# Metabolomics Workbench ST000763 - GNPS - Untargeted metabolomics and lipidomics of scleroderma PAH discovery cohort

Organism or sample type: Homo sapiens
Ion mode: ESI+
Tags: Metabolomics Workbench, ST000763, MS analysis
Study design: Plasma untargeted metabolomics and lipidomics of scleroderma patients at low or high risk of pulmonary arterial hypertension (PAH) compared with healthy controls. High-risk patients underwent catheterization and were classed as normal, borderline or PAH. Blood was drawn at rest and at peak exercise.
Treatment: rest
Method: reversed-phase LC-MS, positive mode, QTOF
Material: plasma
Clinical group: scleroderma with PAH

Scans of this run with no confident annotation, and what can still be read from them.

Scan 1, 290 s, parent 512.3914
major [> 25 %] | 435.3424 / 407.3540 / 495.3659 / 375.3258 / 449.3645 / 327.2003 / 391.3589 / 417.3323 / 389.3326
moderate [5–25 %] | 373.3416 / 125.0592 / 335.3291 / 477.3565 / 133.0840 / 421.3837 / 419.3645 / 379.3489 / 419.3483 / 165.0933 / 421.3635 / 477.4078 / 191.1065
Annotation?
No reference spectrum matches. No formula scored well. Neutral losses: NH3 to 495.3659, H2O + NH3 to 477.3565.

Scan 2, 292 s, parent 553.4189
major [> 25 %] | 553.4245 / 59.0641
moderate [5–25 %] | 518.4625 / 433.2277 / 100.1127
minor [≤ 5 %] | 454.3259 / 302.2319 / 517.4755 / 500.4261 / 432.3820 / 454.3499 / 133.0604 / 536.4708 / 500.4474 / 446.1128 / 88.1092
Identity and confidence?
Ion formula probably C31H57N2O6+. This ion alone may not settle the call.

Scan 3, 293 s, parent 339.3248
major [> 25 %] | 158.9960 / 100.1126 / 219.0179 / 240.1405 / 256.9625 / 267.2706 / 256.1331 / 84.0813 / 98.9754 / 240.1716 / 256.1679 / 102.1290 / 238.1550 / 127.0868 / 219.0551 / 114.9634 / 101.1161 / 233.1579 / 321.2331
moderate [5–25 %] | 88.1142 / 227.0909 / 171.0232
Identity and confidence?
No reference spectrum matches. No formula scored well. By mass alone: 102.1290 C6H16N+, 100.1126 C6H14N+, 84.0813 C5H10N+. Possible markers: 84.0813 (lysine or pipecolate immonium).

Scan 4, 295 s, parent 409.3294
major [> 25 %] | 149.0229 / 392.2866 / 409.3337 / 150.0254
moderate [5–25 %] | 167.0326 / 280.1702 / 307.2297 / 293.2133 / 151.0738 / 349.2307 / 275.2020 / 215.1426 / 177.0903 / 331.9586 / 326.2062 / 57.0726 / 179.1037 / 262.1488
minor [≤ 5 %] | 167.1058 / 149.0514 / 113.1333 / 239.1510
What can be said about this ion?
Ion formula probably C25H45O4+. This scan alone may not settle the call.

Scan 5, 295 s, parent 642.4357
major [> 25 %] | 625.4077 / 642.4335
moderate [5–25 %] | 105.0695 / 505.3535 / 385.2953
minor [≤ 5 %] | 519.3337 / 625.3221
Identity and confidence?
Main product ions: 625.4077 C38H57O7+, 505.3535 C30H49O6+, 105.0695 C8H9+. Ion formula probably C38H60NO7+. (p = 0.51).
Ranked candidates for C38H56O7 [M+NH4]+: 0.10 CCCCCCCCCCCCCCCC(=O)OCC(O)C1OC(c2ccc(C)cc2)OC2COC(c3ccc(C)cc3)OC21 (in silico); 0.90 other

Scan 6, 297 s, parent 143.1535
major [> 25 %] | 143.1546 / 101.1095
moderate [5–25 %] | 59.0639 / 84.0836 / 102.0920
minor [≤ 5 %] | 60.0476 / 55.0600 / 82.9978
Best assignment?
Ion formula probably C8H19N2+. This spectrum alone may not be enough to confirm it.

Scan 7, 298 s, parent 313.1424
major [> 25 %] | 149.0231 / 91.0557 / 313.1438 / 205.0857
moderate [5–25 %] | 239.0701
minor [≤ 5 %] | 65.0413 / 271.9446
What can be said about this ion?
[M+H]+ of C19H20O4; probably Benzyl butyl phthalate, CCCCOC(=O)c1ccccc1C(=O)OCc1ccccc1 or a near isomer. This scan alone may not settle the call. (p = 0.79).
Ranked candidates for C19H20O4 [M+H]+: 0.79 Benzyl butyl phthalate, CCCCOC(=O)c1ccccc1C(=O)OCc1ccccc1; 0.21 other

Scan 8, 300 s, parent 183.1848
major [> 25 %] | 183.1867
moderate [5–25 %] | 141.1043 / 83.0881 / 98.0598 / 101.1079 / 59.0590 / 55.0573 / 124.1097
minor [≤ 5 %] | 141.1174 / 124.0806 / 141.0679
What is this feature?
Ion formula probably C11H23N2+.
